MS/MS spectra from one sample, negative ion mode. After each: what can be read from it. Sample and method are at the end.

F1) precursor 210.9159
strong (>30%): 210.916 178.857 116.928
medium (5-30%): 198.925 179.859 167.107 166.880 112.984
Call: Reads as inorganic or metal-containing ion. Estimated probability 0.80. It comes off at 1143 s. CE 21.5.

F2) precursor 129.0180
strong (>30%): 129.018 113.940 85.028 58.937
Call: Reads as inorganic or metal-containing ion. A better scan would help confirm this. Estimated probability 0.78. The spectrum may be mixed. It comes off at 1143 s. CE 21.5.

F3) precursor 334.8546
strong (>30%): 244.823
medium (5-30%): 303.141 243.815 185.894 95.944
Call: Reads as inorganic or metal-containing ion. Estimated probability 0.80. It comes off at 1143 s. CE 21.5.

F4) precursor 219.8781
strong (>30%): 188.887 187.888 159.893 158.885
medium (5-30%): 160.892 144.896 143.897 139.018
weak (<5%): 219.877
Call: Reads as inorganic or metal-containing ion. Estimated probability 0.80. It comes off at 1143 s. CE 21.5.

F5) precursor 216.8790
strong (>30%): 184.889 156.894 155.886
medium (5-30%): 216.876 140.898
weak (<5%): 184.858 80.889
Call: Reads as inorganic or metal-containing ion. Estimated probability 0.80. It comes off at 1143 s. CE 21.5.

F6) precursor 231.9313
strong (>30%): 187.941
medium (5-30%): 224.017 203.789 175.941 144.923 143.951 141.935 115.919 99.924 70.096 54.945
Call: Reads as inorganic or metal-containing ion. Estimated probability 0.80. It comes off at 1144 s. CE 21.5.

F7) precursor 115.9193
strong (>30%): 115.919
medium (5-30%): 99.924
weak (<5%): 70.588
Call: Reads as inorganic or metal-containing ion. A better scan would help confirm this. Estimated probability 0.78. It comes off at 1144 s. CE 21.5.

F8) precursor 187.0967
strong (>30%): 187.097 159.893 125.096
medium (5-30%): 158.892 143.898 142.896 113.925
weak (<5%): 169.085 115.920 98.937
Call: Reads as inorganic or metal-containing ion. A better scan would help confirm this. Estimated probability 0.78. It comes off at 1144 s. CE 21.5.

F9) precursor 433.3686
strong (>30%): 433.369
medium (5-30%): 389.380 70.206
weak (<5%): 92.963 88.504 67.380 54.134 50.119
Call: The ion is C28H49O3-. A better scan would help confirm this. It comes off at 1144 s. CE 21.5.

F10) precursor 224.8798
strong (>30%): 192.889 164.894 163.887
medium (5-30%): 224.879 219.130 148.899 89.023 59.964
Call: Reads as inorganic or metal-containing ion. Estimated probability 0.80. It comes off at 1144 s. CE 21.5.

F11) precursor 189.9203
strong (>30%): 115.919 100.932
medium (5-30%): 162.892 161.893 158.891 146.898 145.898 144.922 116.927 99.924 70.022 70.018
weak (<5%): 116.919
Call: Reads as inorganic or metal-containing ion. Estimated probability 0.80. It comes off at 1145 s. CE 21.5.

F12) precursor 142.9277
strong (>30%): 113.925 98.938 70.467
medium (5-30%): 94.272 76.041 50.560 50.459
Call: Reads as inorganic or metal-containing ion. A better scan would help confirm this. Estimated probability 0.78. It comes off at 1146 s. CE 21.5.

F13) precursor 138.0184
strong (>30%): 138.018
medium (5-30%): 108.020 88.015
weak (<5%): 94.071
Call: Reads as inorganic or metal-containing ion. A better scan would help confirm this. Estimated probability 0.78. It comes off at 1146 s. CE 21.5.

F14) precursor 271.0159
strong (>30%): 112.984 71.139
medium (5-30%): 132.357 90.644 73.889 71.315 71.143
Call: Reads as inorganic or metal-containing ion. A better scan would help confirm this. Estimated probability 0.78. It comes off at 1147 s. CE 21.5.

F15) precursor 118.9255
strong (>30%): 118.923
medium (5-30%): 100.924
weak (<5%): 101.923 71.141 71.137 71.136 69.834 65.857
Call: Reads as inorganic or metal-containing ion. A better scan would help confirm this. Estimated probability 0.78. The spectrum may be mixed. It comes off at 1148 s. CE 21.5.

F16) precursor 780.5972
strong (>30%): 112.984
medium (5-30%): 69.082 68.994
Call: Ion formula probably C43H83NNaO9-. Another ion of the same compound would help confirm this. It comes off at 1149 s. CE 21.5.

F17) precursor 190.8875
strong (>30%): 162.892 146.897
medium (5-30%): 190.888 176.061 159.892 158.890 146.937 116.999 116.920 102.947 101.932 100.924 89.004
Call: Reads as inorganic or metal-containing ion. Estimated probability 0.80. The spectrum may be mixed. It comes off at 1150 s. CE 21.5.

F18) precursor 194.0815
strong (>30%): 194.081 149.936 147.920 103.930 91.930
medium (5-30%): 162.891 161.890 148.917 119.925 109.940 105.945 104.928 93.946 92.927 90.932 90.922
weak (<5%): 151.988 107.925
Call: Reads as inorganic or metal-containing ion. Estimated probability 0.80. The spectrum may be mixed. It comes off at 1150 s. CE 21.5.

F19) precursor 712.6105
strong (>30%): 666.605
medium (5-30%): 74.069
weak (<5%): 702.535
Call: Ion formula probably C42H82NO7-. Estimated probability 0.78. It comes off at 1151 s. CE 21.5.

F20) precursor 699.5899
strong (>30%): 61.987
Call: Reads as inorganic or metal-containing ion. Estimated probability 0.65. It comes off at 1152 s. CE 21.5.

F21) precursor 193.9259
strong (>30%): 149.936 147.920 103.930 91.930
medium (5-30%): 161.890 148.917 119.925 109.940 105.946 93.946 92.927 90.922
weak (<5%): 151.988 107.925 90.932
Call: Reads as inorganic or metal-containing ion. Estimated probability 0.80. It comes off at 1153 s. CE 21.5.

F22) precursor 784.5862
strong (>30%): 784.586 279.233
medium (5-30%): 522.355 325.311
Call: Assigned ions: 522.355 C26H53NO7P-, 325.311 C21H41O2-, 279.233 C18H31O2-. Likely formula C44H84NO8P ([M-H]-, ion C44H83NO8P-). Class: Glycerophospholipids. Estimated probability 1.00. It comes off at 1154 s. CE 21.5.

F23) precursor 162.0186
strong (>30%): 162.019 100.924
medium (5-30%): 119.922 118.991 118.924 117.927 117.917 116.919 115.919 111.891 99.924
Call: Reads as inorganic or metal-containing ion. Estimated probability 0.80. It comes off at 1154 s. CE 21.5.

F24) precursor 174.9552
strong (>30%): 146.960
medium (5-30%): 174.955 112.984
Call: Ion formula probably C4ClN2O4-. Estimated probability 0.63. It comes off at 1155 s. CE 21.5.
Possible structures for C4HClN2O4 [M-H]- (probability): 1-chloro-1,3-diazinane-2,4,5,6-tetrone, O=C1NC(=O)N(Cl)C(=O)C1=O: 13%; O=C1NC(=O)C(=O)N(Cl)C1=O (in silico): 9%; none of these: 78%

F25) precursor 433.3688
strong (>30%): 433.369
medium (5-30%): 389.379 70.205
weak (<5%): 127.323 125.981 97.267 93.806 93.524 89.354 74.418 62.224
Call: The ion is C28H49O3-. A better scan would help confirm this. It comes off at 1155 s. CE 21.5.

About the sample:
Sample origin: Solanum lycopersicum
MS platform: Thermo Q Exactive Plus Orbitrap
Method: C30 reversed phase, negative mode
Material: roots
Extract: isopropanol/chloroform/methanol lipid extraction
Treatment: hypoxia (48 h waterlogging)
Strain: Moneymaker
Run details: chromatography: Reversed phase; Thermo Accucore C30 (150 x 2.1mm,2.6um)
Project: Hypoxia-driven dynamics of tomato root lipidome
